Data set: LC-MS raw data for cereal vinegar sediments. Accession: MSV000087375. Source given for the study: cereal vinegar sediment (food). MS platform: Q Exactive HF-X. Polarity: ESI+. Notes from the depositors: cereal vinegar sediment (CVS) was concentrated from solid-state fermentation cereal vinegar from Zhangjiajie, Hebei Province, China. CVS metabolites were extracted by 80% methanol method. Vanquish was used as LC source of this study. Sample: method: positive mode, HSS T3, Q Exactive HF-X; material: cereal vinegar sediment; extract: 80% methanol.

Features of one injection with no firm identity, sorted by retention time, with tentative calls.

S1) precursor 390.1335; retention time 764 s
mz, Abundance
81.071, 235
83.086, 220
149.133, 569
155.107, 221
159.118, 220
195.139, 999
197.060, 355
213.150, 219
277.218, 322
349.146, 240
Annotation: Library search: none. Ranked ion formulas (unconfirmed): C23H20NO5+, score 0.72. Assuming C23H20NO5+: assigned ions: 197.060 C13H9O2+, 83.086 C6H11+, 81.071 C6H9+.

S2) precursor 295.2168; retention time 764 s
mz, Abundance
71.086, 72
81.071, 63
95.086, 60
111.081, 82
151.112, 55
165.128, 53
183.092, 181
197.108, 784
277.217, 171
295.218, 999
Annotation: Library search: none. Ranked ion formulas (unconfirmed): C20H27N2+, score 0.35. Fragments with one fitting formula: 95.086 C7H11+, 81.071 C6H9+, 71.086 C5H11+.

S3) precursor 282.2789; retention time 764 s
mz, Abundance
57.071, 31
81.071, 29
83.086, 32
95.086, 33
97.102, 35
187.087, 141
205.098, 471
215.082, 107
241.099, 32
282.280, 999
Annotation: The ion is C18H36NO+. Possibly formed in the source.

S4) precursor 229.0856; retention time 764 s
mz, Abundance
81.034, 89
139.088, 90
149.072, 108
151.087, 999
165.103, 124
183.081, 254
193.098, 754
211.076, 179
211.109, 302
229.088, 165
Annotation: Ion formula probably C14H13O3+.

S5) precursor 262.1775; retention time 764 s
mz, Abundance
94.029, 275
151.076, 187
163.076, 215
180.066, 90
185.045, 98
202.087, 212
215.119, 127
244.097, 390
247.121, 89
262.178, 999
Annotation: Ion formula probably C14H25NNaO2+. This ion alone may not settle the call.

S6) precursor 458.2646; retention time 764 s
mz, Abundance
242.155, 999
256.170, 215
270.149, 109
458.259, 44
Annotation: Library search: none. Ranked ion formulas (unconfirmed): C25H36N3O5+, score 0.58. The first would be C25H35N3O5 as [M+H]+. Assuming C25H36N3O5+: main product ions: 270.149 C17H20NO2+, 256.170 C17H22NO+, 242.155 C16H20NO+.

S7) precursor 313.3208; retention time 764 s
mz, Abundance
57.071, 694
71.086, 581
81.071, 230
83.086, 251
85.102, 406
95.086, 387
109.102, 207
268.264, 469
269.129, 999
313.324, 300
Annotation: Ion formula probably C19H41N2O+. This ion alone may not settle the call.
Annotated peaks: 57.071 C4H9+; 71.086 C5H11+; 81.071 C6H9+; 83.086 C6H11+; 85.102 C6H13+; 95.086 C7H11+; 109.102 C8H13+; 268.264 C17H34NO+ loss of C2H7N; 313.324 precursor

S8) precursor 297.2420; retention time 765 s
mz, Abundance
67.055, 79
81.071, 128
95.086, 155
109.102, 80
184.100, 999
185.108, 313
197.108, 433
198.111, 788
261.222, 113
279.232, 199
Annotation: The ion is C18H33O3+. Much of the strong signal is not assigned to this ion.

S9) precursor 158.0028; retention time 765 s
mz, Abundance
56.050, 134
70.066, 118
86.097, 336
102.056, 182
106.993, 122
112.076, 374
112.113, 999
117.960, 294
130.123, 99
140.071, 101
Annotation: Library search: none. No formula scored well.

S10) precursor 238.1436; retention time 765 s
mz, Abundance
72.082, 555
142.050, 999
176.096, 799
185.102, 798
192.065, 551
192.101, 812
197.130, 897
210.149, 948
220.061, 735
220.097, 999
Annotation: The ion is C13H20NO3+.

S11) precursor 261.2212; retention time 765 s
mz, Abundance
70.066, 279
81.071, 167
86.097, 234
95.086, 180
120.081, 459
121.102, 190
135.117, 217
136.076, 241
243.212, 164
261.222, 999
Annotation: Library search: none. No formula scored well. Losses from the precursor: H2O to 243.212. Fragments with one fitting formula: 135.117 C10H15+, 121.102 C9H13+, 95.086 C7H11+, 81.071 C6H9+.

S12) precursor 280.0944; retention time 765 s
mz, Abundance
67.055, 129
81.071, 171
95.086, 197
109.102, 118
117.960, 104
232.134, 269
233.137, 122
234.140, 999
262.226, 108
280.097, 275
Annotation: Ion formula probably C15H15NNaO3+. This ion alone may not settle the call.

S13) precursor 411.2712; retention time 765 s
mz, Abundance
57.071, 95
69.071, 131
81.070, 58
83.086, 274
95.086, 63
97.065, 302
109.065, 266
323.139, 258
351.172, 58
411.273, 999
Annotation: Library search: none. No formula scored well. Fragments with one fitting formula: 109.065 C7H9O+, 97.065 C6H9O+, 95.086 C7H11+, 83.086 C6H11+, 81.070 C6H9+, 69.071 C5H9+.

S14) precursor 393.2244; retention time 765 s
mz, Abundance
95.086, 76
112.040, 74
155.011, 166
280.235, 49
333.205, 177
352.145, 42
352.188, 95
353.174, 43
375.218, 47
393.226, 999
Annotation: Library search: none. No formula scored well. Losses from the precursor: C2H4O2 to 333.205. Fragments with one fitting formula: 112.040 C5H6NO2+, 95.086 C7H11+.

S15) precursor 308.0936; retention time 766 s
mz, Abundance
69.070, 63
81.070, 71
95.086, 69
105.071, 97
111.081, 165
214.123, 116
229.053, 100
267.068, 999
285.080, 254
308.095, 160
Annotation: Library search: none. No formula scored well. Fragments with one fitting formula: 111.081 C7H11O+, 105.071 C8H9+, 95.086 C7H11+, 81.070 C6H9+, 69.070 C5H9+.

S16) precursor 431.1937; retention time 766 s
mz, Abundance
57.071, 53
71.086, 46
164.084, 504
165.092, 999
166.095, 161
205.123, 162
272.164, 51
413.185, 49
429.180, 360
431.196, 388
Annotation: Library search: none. Ranked ion formulas (unconfirmed): C21H27N4O6+, score 0.09. Fragments with one fitting formula: 57.071 C4H9+.

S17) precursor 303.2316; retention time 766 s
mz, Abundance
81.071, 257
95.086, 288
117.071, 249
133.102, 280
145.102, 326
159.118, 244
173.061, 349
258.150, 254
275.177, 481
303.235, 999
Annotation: The ion is C20H31O2+.
Annotated peaks: 81.071 C6H9+; 95.086 C7H11+; 117.071 C9H9+; 133.102 C10H13+; 145.102 C11H13+; 159.118 C12H15+; 303.235 precursor

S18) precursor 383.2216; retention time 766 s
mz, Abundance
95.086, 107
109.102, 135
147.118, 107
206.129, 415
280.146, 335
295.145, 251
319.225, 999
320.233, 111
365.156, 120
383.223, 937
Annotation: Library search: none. No formula scored well. Fragments with one fitting formula: 147.118 C11H15+, 109.102 C8H13+, 95.086 C7H11+.

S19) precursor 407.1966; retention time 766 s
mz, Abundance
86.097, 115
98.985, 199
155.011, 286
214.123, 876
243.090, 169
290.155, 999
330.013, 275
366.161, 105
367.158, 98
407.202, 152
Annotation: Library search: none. No formula scored well. Fragments with one fitting formula: 86.097 C5H12N+.

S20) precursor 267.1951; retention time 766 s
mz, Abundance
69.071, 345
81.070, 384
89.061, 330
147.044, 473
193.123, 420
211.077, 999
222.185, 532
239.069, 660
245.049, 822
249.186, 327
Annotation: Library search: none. No formula scored well. Losses from the precursor: H2O to 249.186. Fragments with one fitting formula: 89.061 C4H9O2+, 81.070 C6H9+, 69.071 C5H9+. Commonly read as 89.061 (polyethylene glycol unit), though other structures fit.

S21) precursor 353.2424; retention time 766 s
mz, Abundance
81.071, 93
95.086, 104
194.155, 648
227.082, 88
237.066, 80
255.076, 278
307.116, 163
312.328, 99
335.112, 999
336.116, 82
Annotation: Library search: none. No formula scored well. Fragments with one fitting formula: 95.086 C7H11+, 81.071 C6H9+.

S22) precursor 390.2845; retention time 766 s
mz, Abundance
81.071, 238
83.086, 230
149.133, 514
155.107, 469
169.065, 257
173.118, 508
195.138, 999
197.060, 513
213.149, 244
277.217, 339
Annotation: Ion C20H40NO6+, likely [M+NH4]+ of C20H36O6; structure open.
Annotated peaks: 81.071 C6H9+; 83.086 C6H11+; 149.133 C11H17+; 155.107 C9H15O2+; 169.065 C12H9O+; 173.118 C9H17O3+; 195.138 C12H19O2+; 213.149 C12H21O3+; 277.217 C18H29O2+

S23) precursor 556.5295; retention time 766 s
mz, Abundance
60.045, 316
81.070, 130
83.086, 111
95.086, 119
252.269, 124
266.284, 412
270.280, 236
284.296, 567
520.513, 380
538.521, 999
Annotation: Probably Cer 34:0;O3, C34H69NO4, as [M+H]+.
Annotated peaks: 60.045 C2H6NO+; 81.070 C6H9+; 83.086 C6H11+; 95.086 C7H11+; 266.284 C18H36N+; 270.280 C17H36NO+; 284.296 C18H38NO+; 520.513 C34H66NO2+ loss of 2 H2O; 538.521 C34H68NO3+ loss of H2O

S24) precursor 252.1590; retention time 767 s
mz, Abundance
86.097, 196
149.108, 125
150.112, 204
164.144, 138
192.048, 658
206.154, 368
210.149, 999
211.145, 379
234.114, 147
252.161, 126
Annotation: Ion C14H22NO3+, likely [M+H]+ of C14H21NO3; structure open.

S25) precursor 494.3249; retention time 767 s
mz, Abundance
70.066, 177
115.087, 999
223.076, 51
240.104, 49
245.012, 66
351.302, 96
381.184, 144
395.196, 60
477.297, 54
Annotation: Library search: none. No formula scored well. Fragments with one fitting formula: 115.087 C5H11N2O+, 70.066 C4H8N+. Commonly read as 70.066 (proline immonium), though other structures fit.

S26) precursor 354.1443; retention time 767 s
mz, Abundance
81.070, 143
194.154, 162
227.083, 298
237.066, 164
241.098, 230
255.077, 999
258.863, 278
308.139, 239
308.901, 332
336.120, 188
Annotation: Tentatively CC(=O)c1nc(C(=O)NC(C(=O)O)C(C)C)cc2c1[nH]c1ccccc12 or a related isomer (C19H19N3O4, [M+H]+).
Possible structures for C19H19N3O4 [M+H]+ (probability): CC(=O)c1nc(C(=O)NC(C(=O)O)C(C)C)cc2c1[nH]c1ccccc12: 0.29; something else: 0.71
Annotated peaks: 81.070 C6H9+; 227.083 C13H11N2O2+; 237.066 C14H9N2O2+; 241.098 C14H13N2O2+; 255.077 C14H11N2O3+ loss of C5H9NO

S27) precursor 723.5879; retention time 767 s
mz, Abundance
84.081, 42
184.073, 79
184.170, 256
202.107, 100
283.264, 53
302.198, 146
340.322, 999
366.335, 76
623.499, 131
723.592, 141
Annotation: Ion formula probably C42H79N2O7+.
Annotated peaks: 84.081 C5H10N+; 184.170 C11H22NO+; 202.107 C9H16NO4+; 283.264 C18H35O2+; 302.198 C15H28NO5+; 340.322 C21H42NO2+; 723.592 precursor

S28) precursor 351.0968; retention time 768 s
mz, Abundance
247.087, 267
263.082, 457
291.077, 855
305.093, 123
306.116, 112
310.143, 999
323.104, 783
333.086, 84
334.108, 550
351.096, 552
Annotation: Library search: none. No formula scored well. Losses from the precursor: CO to 323.104, CH2O2 to 305.093, C2H4O2 to 291.077.

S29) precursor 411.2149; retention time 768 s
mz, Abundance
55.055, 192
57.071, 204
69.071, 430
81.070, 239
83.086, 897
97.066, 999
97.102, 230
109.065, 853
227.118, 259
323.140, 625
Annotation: Ion formula probably C20H36KO6+. This ion alone may not settle the call.
Annotated peaks: 55.055 C4H7+; 57.071 C4H9+; 69.071 C5H9+; 81.070 C6H9+; 83.086 C6H11+; 97.066 C6H9O+; 97.102 C7H13+; 109.065 C7H9O+

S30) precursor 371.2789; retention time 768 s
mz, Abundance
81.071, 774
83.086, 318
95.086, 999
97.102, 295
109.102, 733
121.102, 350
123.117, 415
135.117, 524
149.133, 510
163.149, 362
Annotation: Ion formula probably C21H39O5+.
Annotated peaks: 81.071 C6H9+; 83.086 C6H11+; 95.086 C7H11+; 97.102 C7H13+; 109.102 C8H13+; 121.102 C9H13+; 123.117 C9H15+; 135.117 C10H15+; 149.133 C11H17+; 163.149 C12H19+

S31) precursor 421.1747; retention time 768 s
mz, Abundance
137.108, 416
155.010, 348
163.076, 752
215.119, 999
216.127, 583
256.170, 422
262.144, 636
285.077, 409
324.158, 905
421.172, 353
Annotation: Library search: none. No formula scored well. Fragments with one fitting formula: 137.108 C8H13N2+.

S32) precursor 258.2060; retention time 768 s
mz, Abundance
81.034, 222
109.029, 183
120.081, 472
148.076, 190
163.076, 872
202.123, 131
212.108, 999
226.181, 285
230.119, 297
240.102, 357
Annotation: Ion formula probably C14H28NO3+. This ion alone may not settle the call.

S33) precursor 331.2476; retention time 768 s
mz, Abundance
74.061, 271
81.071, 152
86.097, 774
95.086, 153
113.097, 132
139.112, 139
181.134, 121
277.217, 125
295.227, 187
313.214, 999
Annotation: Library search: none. No formula scored well. Losses from the precursor: 2 H2O to 295.227, 3 H2O to 277.217. Fragments with one fitting formula: 139.112 C9H15O+, 113.097 C7H13O+, 95.086 C7H11+, 86.097 C5H12N+, 81.071 C6H9+, 74.061 C3H8NO+. Commonly read as 86.097 (leucine or isoleucine immonium), though other structures fit.

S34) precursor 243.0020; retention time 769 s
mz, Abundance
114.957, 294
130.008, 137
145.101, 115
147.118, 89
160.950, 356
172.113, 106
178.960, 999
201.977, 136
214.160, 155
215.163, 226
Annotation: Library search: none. No formula scored well.
